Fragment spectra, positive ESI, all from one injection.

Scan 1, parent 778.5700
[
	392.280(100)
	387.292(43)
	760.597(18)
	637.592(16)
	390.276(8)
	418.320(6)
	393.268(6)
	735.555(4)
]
Best ion formula, uncertain: C45H81NO7P+. (p = 0.70). tR 3260 s.
Peak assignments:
  637.592 = C44H77O2+

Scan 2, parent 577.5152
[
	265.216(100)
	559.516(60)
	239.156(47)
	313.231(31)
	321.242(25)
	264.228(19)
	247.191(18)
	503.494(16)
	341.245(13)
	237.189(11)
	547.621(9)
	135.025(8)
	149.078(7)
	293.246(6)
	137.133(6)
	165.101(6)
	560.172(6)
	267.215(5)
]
Ion formula C37H69O4+; adduct and structure open. A better scan would help confirm this. tR 3279 s.

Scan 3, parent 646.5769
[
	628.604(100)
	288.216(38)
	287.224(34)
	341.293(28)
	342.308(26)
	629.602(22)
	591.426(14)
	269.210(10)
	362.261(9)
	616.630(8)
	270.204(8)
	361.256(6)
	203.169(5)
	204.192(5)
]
Best ion formula, uncertain: C41H76NO4+. A better scan would help confirm this. Some main peaks are unassigned, so the spectrum may be mixed. tR 3248 s.

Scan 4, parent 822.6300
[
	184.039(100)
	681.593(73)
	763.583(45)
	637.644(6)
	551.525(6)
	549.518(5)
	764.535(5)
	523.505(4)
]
C48H89NO7P+; most likely C48H88NO7P as [M+H]+. No structure assigned. Likely class: Glycerophospholipids. A better scan would help confirm this. (p = 0.93). tR 3229 s.
Peak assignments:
  184.039 = C11H6NO2+
  523.505 = C34H67O3+
  637.644 = C42H85O3+
  681.593 = C42H82O4P+
  763.583 = C45H82NO6P+•

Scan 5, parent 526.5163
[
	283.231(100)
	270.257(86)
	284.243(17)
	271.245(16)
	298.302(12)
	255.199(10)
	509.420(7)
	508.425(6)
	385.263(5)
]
Best ion formula, uncertain: C33H68NO3+. A better scan would help confirm this. tR 3225 s.

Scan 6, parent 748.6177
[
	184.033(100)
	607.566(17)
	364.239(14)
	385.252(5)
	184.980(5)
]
Best ion formula, uncertain: C42H87NO7P+. A better scan would help confirm this. Some main peaks are unassigned, so the spectrum may be mixed. tR 3311 s.

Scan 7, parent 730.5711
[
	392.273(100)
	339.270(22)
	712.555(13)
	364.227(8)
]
Ion formula C41H81NO7P+; adduct and structure open. A better scan would help confirm this. tR 3224 s.

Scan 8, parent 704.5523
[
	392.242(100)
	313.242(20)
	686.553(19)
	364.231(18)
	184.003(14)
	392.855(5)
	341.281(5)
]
Best ion formula, uncertain: C39H79NO7P+. A better scan would help confirm this. Some main peaks are unassigned, so the spectrum may be mixed. tR 3214 s.

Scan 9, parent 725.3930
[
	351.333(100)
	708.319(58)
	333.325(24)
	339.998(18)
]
Best ion formula, uncertain: C38H58N2NaO10+. (p = 0.51). tR 3289 s.
Peak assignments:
  333.325 = C22H41N2+
  351.333 = C20H44N2NaO+

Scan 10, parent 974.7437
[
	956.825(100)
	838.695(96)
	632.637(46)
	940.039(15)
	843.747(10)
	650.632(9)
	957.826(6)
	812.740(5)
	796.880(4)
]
Best ion formula, uncertain: C54H104NO13+. tR 3269 s.

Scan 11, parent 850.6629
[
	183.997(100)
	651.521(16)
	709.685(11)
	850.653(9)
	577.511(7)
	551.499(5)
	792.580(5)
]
Best ion formula, uncertain: C50H93NO7P+. A better scan would help confirm this. Some main peaks are unassigned, so the spectrum may be mixed. tR 3232 s.

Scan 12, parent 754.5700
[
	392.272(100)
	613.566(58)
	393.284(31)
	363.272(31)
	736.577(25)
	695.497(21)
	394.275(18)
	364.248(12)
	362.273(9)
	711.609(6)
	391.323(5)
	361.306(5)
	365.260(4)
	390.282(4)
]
Best ion formula, uncertain: C43H81NO7P+. A better scan would help confirm this. tR 3293 s.

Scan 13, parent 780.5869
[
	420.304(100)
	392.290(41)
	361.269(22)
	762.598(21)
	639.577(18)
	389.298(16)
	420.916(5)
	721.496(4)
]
Best ion formula, uncertain: C45H83NO7P+. tR 3262 s.

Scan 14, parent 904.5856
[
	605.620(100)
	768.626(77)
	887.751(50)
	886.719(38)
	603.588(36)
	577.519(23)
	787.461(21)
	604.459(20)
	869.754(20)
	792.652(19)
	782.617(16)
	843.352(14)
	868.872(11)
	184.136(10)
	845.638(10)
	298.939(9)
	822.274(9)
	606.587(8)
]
Best ion formula, uncertain: C47H87NO13P+. (p = 0.62). tR 3321 s.
Peak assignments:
  604.459 = C37H65O4P+•
  605.620 = C41H81O2+
  787.461 = C40H70NO12P+•

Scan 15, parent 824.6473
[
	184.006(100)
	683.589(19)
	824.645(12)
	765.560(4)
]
Best ion formula, uncertain: C48H91NO7P+. A better scan would help confirm this. (p = 0.72). tR 3245 s.

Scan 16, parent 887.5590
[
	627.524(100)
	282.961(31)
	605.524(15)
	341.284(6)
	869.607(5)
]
Best ion formula, uncertain: C47H84O13P+. This ion alone may not settle the call. (p = 0.67). tR 3267 s.

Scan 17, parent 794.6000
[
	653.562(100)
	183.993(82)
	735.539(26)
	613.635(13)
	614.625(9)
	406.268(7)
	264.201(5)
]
Best ion formula, uncertain: C46H85NO7P+. A better scan would help confirm this. (p = 0.69). tR 3243 s.

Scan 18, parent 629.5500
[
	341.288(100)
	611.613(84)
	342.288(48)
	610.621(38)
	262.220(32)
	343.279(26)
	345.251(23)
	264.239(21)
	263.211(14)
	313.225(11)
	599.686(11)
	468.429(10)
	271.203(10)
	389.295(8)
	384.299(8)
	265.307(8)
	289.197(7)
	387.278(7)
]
Best ion formula, uncertain: C41H73O4+. A better scan would help confirm this. Some main peaks are unassigned, so the spectrum may be mixed. tR 3301 s.

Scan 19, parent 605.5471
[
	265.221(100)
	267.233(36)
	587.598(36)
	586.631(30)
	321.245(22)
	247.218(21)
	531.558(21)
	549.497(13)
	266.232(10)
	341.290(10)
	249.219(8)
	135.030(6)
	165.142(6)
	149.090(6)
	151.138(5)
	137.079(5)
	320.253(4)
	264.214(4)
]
Ion formula C39H73O4+; adduct and structure open. A better scan would help confirm this. tR 3275 s.

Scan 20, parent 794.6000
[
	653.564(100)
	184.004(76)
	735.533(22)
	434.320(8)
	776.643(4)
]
Best ion formula, uncertain: C46H85NO7P+. A better scan would help confirm this. (p = 0.78). tR 3317 s.

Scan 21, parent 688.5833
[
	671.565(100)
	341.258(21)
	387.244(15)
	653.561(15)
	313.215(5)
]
Best ion formula, uncertain: C43H78NO5+. tR 3259 s.

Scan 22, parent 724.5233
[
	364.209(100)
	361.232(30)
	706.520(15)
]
Ion formula C41H75NO7P+; adduct and structure open. A better scan would help confirm this. tR 3227 s.

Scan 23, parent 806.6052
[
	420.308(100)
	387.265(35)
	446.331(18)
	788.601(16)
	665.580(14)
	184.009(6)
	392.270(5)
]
C47H85NO7P+; most likely C47H84NO7P as [M+H]+. No structure assigned. Likely class: Glycerophospholipids. A better scan would help confirm this. (p = 0.91). tR 3231 s.
Peak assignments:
  420.308 = C25H42NO4+

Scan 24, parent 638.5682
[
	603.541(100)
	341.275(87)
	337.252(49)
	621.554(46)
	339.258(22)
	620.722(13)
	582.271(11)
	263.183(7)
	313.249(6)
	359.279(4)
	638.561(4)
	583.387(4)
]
Best ion formula, uncertain: C39H76NO5+. Some main peaks are unassigned, so the spectrum may be mixed. tR 3282 s.

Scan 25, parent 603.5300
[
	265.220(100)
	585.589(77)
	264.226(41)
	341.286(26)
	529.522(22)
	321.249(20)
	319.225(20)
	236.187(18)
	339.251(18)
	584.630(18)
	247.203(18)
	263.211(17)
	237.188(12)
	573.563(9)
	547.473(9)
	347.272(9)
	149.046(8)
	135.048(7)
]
Best ion formula, uncertain: C39H71O4+. A better scan would help confirm this. Some main peaks are unassigned, so the spectrum may be mixed. tR 3263 s.

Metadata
Sample origin: Homo sapiens
Mass spectrometer: LTQ Orbitrap Velos
Preparation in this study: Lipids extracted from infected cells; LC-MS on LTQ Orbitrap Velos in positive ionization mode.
Run details: time: 0 h post-infection; treatment: icSARS-CoV delta ORF6 mutant infection; material: cells; dose: MOI 5; method: lipidomics, positive ionization, LTQ Orbitrap Velos; strain: 2B4
Title: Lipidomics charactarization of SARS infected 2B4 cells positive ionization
Tags: proteomics
